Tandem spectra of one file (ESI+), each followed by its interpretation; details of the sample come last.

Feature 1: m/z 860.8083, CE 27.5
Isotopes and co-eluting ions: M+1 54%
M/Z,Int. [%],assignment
67.0551,35,C5H7+
69.0707,33,C5H9+
71.0864,38,C5H11+
81.0706,62,C6H9+
83.0863,45,C6H11+
95.0862,79,C7H11+
97.1018,32,C7H13+
109.1017,50,C8H13+
575.5046,78,C37H67O4+
603.5356,100,
Identity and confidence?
Best ion formula, uncertain: C55H106NO5+. Estimated probability 0.82. RT = 23.2 min

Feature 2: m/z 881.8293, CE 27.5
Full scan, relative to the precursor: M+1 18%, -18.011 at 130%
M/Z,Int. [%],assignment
71.0864,74,C5H11+
81.0706,71,C6H9+
83.0863,67,C6H11+
95.0862,100,C7H11+
109.1017,60,C8H13+
579.5276,87,
580.5334,95,C36H70NO4+
581.5427,71,
607.5582,74,
608.5615,65,
Best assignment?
Best ion formula, uncertain: C54H109N2O6+. Another ion of the same compound would help confirm this. Estimated probability 0.84. RT = 23.2 min

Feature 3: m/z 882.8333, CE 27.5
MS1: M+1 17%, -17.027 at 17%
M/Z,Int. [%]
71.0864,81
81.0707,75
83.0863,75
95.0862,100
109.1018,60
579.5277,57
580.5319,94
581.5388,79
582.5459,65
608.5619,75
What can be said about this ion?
By mass alone: 109.1018 C8H13+, 95.0862 C7H11+, 83.0863 C6H11+, 81.0707 C6H9+, 71.0864 C5H11+. Formula: undetermined. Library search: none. RT = 23.2 min

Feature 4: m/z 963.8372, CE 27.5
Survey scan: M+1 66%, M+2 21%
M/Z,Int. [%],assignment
81.0701,5,C6H9+
95.0856,7,C7H11+
107.0928,5,
603.5360,7,
625.5178,10,
631.5670,7,C39H76NaO4+
653.5491,10,
659.5988,13,
681.5805,19,
963.8375,100,C61H112NaO6+ (precursor)
Which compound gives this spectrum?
The ion is C61H112NaO6+. Estimated probability 0.96. RT = 23.2 min

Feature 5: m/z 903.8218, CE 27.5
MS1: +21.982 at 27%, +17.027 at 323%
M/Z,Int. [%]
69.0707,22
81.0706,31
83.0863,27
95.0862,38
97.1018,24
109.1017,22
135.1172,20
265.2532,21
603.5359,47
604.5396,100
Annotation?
The ion is C57H108NO6+. Class: Glycerolipids. The selected precursor is its M+1 isotope peak. Estimated probability 0.98. RT = 23.3 min

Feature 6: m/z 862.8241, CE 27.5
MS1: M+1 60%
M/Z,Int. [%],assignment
69.0707,24,C5H9+
71.0863,100,C5H11+
81.0706,17,C6H9+
83.0863,28,C6H11+
85.1019,80,C6H13+
95.0862,22,C7H11+
97.1018,29,C7H13+
99.1174,13,C7H15+
111.1174,14,C8H15+
563.5389,26,
Annotation?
Best ion formula, uncertain: C55H108NO5+. RT = 23.3 min

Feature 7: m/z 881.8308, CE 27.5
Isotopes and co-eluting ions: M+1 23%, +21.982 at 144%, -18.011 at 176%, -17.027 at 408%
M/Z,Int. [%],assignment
71.0864,72,C5H11+
81.0707,77,C6H9+
83.0863,73,C6H11+
95.0862,100,C7H11+
97.1018,57,C7H13+
109.1017,68,C8H13+
579.5284,72,
580.5349,83,C36H70NO4+
581.5428,59,
607.5587,59,
Which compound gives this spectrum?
Best ion formula, uncertain: C54H109N2O6+. Another ion of the same compound would help confirm this. Estimated probability 0.89. RT = 23.4 min

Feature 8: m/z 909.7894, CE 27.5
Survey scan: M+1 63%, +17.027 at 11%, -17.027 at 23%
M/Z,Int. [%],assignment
71.0864,5,C5H11+
81.0707,7,C6H9+
95.0862,9,C7H11+
109.1017,6,C8H13+
603.5360,13,
605.5516,12,
625.5180,17,C39H70NaO4+
627.5334,14,
841.7639,13,C53H102NaO5+ (C4H4O lost)
909.7899,100,C57H106NaO6+ (precursor)
Best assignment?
C57H106NaO6+; most likely C57H106O6 as [M+Na]+. No structure assigned. Estimated probability 0.87. RT = 23.4 min

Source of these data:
Species: Homo sapiens
MS platform: Thermo Q Exactive Orbitrap
Sample: extract: hexane phase (neutral lipids); clinical group: healthy; material: adipose tissue; extraction phase: HEX; chromatography: Reversed phase; Thermo Accucore C18 (150 x 2.1mm,2.6um)
Data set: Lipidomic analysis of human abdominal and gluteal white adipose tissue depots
